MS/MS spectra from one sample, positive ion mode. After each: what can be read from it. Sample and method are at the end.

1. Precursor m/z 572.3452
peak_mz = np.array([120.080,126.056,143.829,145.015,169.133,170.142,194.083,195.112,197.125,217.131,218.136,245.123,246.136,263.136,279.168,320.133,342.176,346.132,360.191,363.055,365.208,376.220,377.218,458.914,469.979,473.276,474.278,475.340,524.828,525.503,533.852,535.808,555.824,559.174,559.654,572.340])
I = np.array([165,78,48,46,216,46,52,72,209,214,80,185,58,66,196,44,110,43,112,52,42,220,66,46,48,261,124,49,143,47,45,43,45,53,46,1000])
ann = ["C8H10N+","C6H8NO2+","","","C9H17N2O+","","","C10H15N2O2+","C5H17N4O4+","","","C9H17N4O4+","C12H16N5O+","","","C14H18N5O4+","C14H24N5O5+","","C19H26N3O4+","","","","","","","C25H37N4O5+","","","","","","","","","","precursor"]
Call: Ion C30H46N5O6+, likely [M+H]+ of C30H45N5O6; structure open. A better scan would help confirm this. RT = 287 s.
Chance of each structure for C30H45N5O6 [M+H]+: CC(C)CC(NC(=O)C(Cc1ccccc1)NC(=O)C1CCCN1C(=O)C1CCCN1C(=O)C(N)C(C)C)C(=O)O, p=45% | CCC(C)C(NC(=O)C(Cc1ccccc1)NC(=O)C1CCCN1C(=O)C1CCCN1C(=O)C(N)C(C)C)C(=O)O (in silico), p=4% | something else, p=51%

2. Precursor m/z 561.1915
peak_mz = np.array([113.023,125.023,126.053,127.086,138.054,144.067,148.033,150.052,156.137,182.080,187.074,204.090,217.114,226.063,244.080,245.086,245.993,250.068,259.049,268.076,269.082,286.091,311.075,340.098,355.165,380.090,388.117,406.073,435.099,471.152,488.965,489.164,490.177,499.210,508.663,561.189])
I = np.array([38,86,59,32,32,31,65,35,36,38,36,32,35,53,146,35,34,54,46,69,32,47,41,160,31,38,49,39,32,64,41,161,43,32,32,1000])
ann = ["C5H5O3+","C6H5O3+","","C6H11N2O+","C7H8NO2+","","","C6H9NNaO2+","C9H18NO+","","","","C7H18N2NaO4+","","","","","","","","","","","","","","C14H23NNaO10+","","","","","","","","","precursor"]
Call: Tentative composition C21H34N2NaO14+. A better scan would help confirm this. RT = 54 s.
Chance of each structure for C21H34N2O14 [M+Na]+: CC(=O)NC1C(O)OC(CO)C(OC2OC(COC(C)=O)C(O)C(OC(C)C(=O)O)C2NC(C)=O)C1O (in silico), p=8% | (NAG)(DAM)-None, CC(=O)NC1C(OC2C(COC(C)=O)OC(O)C(NC(C)=O)C2OC(C)C(=O)O)OC(CO)C(O)C1O, p=7% | (DAG)(NAM)-None, CC(=O)NC1C(OC2C(CO)OC(O)C(NC(C)=O)C2OC(C)C(=O)O)OC(COC(C)=O)C(O)C1O, p=3% | something else, p=82%

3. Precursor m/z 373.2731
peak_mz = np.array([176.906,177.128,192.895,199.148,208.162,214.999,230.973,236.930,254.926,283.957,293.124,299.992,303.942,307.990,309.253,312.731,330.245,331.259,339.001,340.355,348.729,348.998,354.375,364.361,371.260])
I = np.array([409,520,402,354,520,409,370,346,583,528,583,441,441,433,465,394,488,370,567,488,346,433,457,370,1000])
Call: Tentative composition C22H38NaO3+. This ion alone may not settle the call. Much of the strong signal is not assigned to this ion. RT = 648 s

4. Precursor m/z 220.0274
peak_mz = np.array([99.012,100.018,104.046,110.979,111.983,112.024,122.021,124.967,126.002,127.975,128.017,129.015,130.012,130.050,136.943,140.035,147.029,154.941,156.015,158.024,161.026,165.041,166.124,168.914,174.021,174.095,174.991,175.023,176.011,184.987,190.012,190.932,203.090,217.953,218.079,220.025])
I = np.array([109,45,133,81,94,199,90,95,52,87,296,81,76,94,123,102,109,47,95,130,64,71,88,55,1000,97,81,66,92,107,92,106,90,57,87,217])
ann = ["","","","","C4H2NOS+","CH6NO5+","","","C5H4NOS+","","C5H6NOS+","","C4H4NO4+","C5H8NO3+","","C6H6NO3+","C5H7O5+","","","","C6H9O3S+","","","","C6H8NO3S+","","","","","","","","","","","precursor"]
Call: Tentative composition C7H10NO5S+. RT = 64 s

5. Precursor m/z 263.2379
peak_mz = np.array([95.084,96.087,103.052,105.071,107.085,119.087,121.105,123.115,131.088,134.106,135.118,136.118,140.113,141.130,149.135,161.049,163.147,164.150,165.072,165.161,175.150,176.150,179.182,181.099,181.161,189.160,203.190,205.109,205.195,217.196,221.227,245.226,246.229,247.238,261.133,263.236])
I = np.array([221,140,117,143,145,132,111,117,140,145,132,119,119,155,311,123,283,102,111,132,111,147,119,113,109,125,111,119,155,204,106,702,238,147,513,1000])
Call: Composition C18H31O+; not identified further. Much of the strong signal is not assigned to this ion. RT = 578 s

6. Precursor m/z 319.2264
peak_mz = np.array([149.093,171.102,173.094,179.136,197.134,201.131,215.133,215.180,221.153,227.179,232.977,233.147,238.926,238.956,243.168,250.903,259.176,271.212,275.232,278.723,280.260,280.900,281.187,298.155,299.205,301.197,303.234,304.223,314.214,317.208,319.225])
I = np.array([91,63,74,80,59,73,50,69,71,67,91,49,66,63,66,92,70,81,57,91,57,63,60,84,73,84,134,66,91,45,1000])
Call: Tentative composition C20H31O3+. A better scan would help confirm this. RT = 540 s

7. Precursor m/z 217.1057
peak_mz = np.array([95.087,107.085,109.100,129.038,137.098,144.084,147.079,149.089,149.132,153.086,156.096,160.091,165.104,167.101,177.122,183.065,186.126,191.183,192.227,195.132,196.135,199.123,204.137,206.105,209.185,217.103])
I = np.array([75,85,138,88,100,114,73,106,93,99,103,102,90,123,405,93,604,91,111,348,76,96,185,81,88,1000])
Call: No confident match or formula. RT = 712 s

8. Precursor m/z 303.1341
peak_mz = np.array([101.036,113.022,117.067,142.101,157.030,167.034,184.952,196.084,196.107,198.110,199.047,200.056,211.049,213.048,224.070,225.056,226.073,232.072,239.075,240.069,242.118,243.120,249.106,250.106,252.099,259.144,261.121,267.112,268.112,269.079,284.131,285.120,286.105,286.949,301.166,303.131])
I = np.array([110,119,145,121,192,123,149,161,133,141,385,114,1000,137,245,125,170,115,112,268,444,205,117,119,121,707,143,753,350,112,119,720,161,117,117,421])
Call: Precursor loses NH3 to 286.105, H2O to 285.120, 2 H2O to 267.112, CO2 to 259.144. RT = 279 s

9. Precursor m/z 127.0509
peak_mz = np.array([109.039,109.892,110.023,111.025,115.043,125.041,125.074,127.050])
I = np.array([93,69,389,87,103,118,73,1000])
ann = ["C5H5N2O+","","C5H4NO2+","","","","","precursor"]
Call: [M+H]+ of C5H6N2O2; best candidate, uncertain: Thymine, Cc1cnc(O)nc1O. RT = 30 s.
Chance of each structure for C5H6N2O2 [M+H]+: Thymine, Cc1cnc(O)nc1O, p=56% | 6-methyl-1H-pyrimidine-2,4-dione, Cc1cc(=O)[nH]c(=O)[nH]1, p=3% | something else, p=41%

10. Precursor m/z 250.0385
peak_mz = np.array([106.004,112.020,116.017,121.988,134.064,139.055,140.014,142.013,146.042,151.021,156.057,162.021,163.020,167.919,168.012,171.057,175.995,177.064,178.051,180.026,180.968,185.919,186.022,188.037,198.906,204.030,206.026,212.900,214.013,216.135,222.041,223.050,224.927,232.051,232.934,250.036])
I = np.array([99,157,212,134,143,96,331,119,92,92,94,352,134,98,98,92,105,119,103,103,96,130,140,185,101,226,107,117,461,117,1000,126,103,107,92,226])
ann = ["","C5H6NS+","C4H6NOS+","","C5H12NOS+","","C6H6NOS+","C5H4NO4+","","C4H7O6+","","C5H8NO3S+","","","C7H6NO2S+","","","","","","","","C7H8NO3S+","C7H10NO3S+","","C7H10NO4S+","","","","","C7H12NO5S+","","","","","precursor"]
Call: Tentative composition C8H12NO6S+. A better scan would help confirm this. RT = 46 s

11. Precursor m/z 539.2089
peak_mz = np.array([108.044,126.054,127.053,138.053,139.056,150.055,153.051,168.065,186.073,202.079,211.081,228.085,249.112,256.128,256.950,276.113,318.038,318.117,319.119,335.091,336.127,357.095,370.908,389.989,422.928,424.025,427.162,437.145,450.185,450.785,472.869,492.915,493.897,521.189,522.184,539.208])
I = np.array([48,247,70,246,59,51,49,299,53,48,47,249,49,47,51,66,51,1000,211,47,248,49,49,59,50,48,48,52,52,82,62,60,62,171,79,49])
ann = ["C6H6NO+","C6H8NO2+","C10H7+","C7H8NO2+","","C8H8NO2+","C3H9N2O5+","C8H10NO3+","","","C7H15O7+","C10H14NO5+","C14H17O4+","","C3HN2O12+","","","C13H20NO8+","","C8H19N2O12+","C13H22NO9+","","","","","","C20H27O10+","","C15H32NO14+","","","","","","C21H32NO14+","precursor"]
Call: Tentative composition C21H35N2O14+. RT = 47 s

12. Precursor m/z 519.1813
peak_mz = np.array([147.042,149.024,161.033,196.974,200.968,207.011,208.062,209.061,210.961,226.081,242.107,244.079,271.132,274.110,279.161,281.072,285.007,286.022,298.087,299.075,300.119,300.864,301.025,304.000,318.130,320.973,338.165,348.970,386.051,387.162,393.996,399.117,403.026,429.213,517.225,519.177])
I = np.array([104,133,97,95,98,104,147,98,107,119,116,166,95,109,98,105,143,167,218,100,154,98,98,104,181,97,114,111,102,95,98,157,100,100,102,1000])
ann = ["","C8H5O3+","","","","","","C14H9O2+","C4N2NaO7+","","","","","","C16H23O4+","","","","C11H17NNaO7+","","","","C8H10N2NaO9+","","","C7H6NaO13+","","","","","","","","","","precursor"]
Call: Tentative composition C19H32N2NaO13+. This ion alone may not settle the call. RT = 27 s

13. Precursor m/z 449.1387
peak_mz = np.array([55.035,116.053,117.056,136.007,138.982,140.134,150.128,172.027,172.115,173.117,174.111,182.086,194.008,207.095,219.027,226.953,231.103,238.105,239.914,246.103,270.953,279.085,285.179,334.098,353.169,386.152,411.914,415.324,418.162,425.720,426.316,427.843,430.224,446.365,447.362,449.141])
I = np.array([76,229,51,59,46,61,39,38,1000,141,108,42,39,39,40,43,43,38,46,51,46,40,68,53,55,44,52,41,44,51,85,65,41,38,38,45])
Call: Tentative formulas, best first: C21H25N2O7S+, score 0.13. RT = 673 s

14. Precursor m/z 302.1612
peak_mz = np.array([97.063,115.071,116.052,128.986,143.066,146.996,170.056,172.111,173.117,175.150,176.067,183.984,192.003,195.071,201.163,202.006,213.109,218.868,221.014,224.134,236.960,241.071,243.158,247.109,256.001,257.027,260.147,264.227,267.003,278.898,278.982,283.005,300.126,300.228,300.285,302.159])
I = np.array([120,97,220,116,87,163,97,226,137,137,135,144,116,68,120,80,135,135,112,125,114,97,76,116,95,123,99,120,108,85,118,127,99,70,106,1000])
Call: Precursor loses C2H2O to 260.147, C5H7NO3 to 173.117. RT = 322 s

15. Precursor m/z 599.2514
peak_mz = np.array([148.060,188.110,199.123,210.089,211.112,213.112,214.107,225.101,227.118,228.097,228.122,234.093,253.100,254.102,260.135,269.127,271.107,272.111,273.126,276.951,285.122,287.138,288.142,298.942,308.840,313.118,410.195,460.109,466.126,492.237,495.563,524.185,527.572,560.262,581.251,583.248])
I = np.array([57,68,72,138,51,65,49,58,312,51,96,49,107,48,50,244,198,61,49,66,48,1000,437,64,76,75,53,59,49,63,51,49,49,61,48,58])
ann = ["C5H10NO4+","","C13H15N2+","","C15H15O+","","C10H16NO4+","C14H13N2O+","C14H15N2O+","C9H14N3O4+","","C16H12NO+","","","","","C15H15N2O3+","","","","","","","","","","","C24H18N3O7+","C28H20NO6+","","","C30H26N3O6+","","","",""]
Call: Tentative composition C33H35N4O7+. Class: Tetrapyrroles and derivatives. RT = 441 s.
Chance of each structure for C33H34N4O7 [M+H]+: C=CC1=C(C)C(=Cc2[nH]c(C(=O)c3[nH]c(C=C4NC(=O)C(C)=C4C=C)c(C)c3CCC(=O)O)c(CCC(=O)O)c2C)NC1=O, p=20% | something else, p=80%

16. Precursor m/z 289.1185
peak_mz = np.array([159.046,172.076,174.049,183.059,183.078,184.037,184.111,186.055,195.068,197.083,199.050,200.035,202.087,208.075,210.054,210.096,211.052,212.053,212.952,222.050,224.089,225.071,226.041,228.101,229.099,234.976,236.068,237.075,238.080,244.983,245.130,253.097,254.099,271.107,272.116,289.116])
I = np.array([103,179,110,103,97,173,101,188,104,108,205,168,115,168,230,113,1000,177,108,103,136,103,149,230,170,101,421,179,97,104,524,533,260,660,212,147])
ann = ["","C11H10NO+","","","","C11H6NO2+","C13H14N+","C11H8NO2+","","","C11H7N2O2+","C11H6NO3+","C12H12NO2+","C14H10NO+","C13H8NO2+","","C12H7N2O2+","","","","C11H14NO4+","","","C14H14NO2+","C13H13N2O2+","","C15H10NO2+","","","","C14H17N2O2+","C15H13N2O2+","","C15H15N2O3+","","precursor"]
Call: Tentative composition C15H17N2O4+. RT = 254 s.
Chance of each structure for C15H16N2O4 [M+H]+: Apaziquone, Cn1c(C=CCO)c(CO)c2c1C(=O)C=C(N1CC1)C2=O, p=31% | CNc1ccc(O)c2c1C(O)c1c(O)ccc(N)c1C2O, p=8% | something else, p=61%

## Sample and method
Organism or sample type: Streptococcus sobrinus
Mass spectrometer: maXis
Sample metadata: material: biofilm extract
Data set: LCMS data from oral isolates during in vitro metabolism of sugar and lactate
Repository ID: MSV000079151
